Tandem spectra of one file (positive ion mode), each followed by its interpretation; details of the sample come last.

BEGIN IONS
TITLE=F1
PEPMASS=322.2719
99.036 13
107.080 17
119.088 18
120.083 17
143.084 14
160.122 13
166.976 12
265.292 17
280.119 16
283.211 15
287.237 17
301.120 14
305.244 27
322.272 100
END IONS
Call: Losses from the precursor: NH3 to 305.244. The ion is C18H37NNaO2+. Another ion of the same compound would help confirm this. tR 537 s.

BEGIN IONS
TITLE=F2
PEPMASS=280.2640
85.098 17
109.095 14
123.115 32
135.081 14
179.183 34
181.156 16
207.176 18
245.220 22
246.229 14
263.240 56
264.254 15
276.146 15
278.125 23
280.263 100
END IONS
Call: Tentative composition C18H34NO+. Some main peaks are unassigned, so the spectrum may be mixed. tR 538 s.

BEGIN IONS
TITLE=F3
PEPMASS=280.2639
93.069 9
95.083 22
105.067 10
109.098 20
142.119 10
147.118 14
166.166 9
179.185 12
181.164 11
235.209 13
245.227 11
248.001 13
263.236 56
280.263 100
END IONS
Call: Losses from the precursor: NH3 to 263.236. Tentative composition C18H34NO+. tR 538 s.

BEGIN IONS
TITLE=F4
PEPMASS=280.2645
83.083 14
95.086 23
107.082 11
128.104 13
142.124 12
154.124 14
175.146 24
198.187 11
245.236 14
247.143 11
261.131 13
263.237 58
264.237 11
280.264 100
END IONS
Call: Losses from the precursor: NH3 to 263.237. Small ions: 95.086 C7H11+. No formula scored well. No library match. tR 539 s.

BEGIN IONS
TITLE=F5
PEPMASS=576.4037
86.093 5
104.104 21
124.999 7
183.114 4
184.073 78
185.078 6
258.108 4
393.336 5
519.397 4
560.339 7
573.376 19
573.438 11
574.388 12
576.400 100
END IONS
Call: The ion is C30H59NO7P+. tR 540 s.

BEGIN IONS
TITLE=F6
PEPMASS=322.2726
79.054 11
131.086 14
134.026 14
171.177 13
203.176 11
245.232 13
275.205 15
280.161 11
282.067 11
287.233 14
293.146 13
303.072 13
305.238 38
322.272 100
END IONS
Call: Losses from the precursor: H2O + NH3 to 287.233. No formula scored well. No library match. tR 540 s.

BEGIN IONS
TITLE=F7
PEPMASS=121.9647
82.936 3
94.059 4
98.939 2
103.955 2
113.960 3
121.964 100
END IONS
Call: Reads as inorganic or metal-containing ion. tR 540 s.

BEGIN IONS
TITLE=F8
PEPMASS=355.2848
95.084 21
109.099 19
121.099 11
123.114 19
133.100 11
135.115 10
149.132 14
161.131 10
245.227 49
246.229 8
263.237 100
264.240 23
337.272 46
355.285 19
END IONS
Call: Losses from the precursor: H2O to 337.272. The ion is C21H39O4+. This scan alone may not settle the call. tR 544 s.

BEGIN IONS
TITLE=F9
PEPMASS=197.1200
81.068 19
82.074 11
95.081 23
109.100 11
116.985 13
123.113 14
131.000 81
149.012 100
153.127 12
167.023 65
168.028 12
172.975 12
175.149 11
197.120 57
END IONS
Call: No formula scored well. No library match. tR 544 s.

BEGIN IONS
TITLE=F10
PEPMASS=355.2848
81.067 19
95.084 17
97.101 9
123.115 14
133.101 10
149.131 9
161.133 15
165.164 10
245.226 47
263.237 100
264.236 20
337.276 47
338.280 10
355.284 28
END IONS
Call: The ion is C21H39O4+. This scan alone may not settle the call. tR 546 s.

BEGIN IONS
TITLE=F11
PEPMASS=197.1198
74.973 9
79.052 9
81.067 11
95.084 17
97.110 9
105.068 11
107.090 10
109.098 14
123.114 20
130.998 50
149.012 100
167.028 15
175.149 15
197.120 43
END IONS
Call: No formula scored well. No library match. tR 547 s.

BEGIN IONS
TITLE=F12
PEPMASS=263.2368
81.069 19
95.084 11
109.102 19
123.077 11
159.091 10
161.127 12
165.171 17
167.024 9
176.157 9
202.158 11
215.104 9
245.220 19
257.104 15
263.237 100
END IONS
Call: Tentative composition C18H31O+. tR 549 s.

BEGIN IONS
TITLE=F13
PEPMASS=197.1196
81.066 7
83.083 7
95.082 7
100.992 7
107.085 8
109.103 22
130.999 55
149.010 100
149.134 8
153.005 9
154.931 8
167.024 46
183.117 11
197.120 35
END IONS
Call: No formula scored well. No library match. tR 549 s.

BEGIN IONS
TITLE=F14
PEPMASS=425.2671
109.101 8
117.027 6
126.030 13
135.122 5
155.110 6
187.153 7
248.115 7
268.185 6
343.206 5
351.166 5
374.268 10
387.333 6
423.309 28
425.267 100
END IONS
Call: Small ions: 109.101 C8H13+. No formula scored well. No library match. tR 550 s.

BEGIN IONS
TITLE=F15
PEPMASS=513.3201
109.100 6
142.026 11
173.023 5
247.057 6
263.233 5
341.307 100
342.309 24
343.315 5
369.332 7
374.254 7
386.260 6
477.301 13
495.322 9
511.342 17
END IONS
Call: Tentative composition C24H50O9P+. This scan alone may not settle the call. tR 550 s.

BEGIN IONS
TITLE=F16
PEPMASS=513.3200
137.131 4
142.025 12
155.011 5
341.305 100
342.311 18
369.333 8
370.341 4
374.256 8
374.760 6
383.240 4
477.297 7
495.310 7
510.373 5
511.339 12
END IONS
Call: Tentative composition C24H50O9P+. This scan alone may not settle the call. tR 551 s.

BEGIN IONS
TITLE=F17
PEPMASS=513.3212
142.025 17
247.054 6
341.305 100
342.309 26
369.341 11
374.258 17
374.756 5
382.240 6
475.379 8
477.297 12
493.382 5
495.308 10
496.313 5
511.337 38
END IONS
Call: Losses from the precursor: H2O to 495.308, 2 H2O to 477.297. No formula scored well. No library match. tR 552 s.

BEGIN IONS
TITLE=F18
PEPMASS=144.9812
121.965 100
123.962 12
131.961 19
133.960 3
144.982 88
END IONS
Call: Reads as inorganic or metal-containing ion. tR 552 s.

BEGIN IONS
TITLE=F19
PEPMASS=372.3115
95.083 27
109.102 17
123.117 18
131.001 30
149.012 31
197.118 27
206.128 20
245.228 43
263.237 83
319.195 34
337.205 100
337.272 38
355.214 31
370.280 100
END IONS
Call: Losses from the precursor: H2O + NH3 to 337.272. Tentative composition C21H42NO4+. This scan alone may not settle the call. Some main peaks are unassigned, so the spectrum may be mixed. tR 553 s.

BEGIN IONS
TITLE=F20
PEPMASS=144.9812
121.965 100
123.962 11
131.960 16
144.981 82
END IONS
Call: Reads as inorganic or metal-containing ion. tR 554 s.

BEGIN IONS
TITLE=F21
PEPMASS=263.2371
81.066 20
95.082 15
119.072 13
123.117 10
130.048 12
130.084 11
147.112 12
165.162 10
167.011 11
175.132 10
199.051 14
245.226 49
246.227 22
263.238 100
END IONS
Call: Losses from the precursor: H2O to 245.226. No formula scored well. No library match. tR 554 s.

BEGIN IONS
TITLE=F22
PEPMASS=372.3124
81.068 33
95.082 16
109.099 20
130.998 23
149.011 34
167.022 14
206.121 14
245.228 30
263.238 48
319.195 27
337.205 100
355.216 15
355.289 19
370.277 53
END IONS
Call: Tentative composition C21H42NO4+. This scan alone may not settle the call. Some main peaks are unassigned, so the spectrum may be mixed. tR 555 s.

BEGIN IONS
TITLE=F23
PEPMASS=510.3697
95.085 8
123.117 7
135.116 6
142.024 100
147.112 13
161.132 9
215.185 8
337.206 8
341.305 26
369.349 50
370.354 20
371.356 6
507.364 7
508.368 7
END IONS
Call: The ion is C29H53NO4P+. This scan alone may not settle the call. Some main peaks are unassigned, so the spectrum may be mixed. tR 555 s.

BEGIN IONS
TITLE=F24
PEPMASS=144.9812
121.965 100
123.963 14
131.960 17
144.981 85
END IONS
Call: Reads as inorganic or metal-containing ion. tR 556 s.

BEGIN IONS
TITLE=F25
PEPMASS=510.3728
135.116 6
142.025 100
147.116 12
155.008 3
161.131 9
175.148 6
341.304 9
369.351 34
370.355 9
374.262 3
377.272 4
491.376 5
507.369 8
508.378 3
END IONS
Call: Losses from the precursor: C2H8NO4P to 369.351. [M+H]+ of C29H52NO4P; probably CC(C)CCCC(C)C1CCC2C3CC=C4CC(OP(=O)(O)OCCN)CCC4(C)C3CCC12C or a near isomer. Likely class: Steroids and steroid derivatives. tR 556 s.
Ranked candidates for C29H52NO4P [M+H]+: CC(C)CCCC(C)C1CCC2C3CC=C4CC(OP(=O)(O)OCCN)CCC4(C)C3CCC12C: 34% | none of these: 66%

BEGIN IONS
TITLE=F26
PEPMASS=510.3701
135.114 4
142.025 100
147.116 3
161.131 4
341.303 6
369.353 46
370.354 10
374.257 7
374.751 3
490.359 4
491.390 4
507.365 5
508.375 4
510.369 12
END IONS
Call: [M+H]+ of C29H52NO4P; a weak lead is CC(C)CCCC(C)C1CCC2C3CC=C4CC(OP(=O)(O)OCCN)CCC4(C)C3CCC12C or something close to it. This scan alone may not settle the call. tR 557 s.
Ranked candidates for C29H52NO4P [M+H]+: CC(C)CCCC(C)C1CCC2C3CC=C4CC(OP(=O)(O)OCCN)CCC4(C)C3CCC12C: 39% | none of these: 61%

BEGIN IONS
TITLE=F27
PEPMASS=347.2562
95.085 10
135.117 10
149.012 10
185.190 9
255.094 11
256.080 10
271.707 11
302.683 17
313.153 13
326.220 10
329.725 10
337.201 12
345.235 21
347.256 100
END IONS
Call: Tentative composition C20H36NaO3+. Another ion of the same compound would help confirm this. tR 557 s.

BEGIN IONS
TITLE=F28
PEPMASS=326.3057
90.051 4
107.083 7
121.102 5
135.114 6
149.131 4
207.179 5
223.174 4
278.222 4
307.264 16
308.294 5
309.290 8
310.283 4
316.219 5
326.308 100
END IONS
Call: Losses from the precursor: H2O to 308.294. No formula scored well. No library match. tR 558 s.

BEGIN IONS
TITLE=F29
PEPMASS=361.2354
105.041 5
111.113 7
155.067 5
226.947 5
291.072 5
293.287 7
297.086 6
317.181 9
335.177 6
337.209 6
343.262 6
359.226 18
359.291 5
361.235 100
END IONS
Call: Tentative composition C20H34NaO4+. This scan alone may not settle the call. tR 558 s.

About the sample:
Species: Mus musculus
Instrument: maXis
Study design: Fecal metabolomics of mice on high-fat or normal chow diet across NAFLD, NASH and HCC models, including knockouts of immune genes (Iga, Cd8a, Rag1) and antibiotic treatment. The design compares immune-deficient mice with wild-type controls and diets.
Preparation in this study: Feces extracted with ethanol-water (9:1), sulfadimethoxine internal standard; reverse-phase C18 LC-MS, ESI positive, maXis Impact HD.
Sample metadata: genotype: Iga knockout; treatment: high-fat diet; antibiotics: none; strain: C57Bl/6; material: feces; method: reverse phase C18, ESI positive, maXis Impact HD; time: 6 months; health: NASH, obesity, no IgA; extract: ethanol-water (9:1)
Project: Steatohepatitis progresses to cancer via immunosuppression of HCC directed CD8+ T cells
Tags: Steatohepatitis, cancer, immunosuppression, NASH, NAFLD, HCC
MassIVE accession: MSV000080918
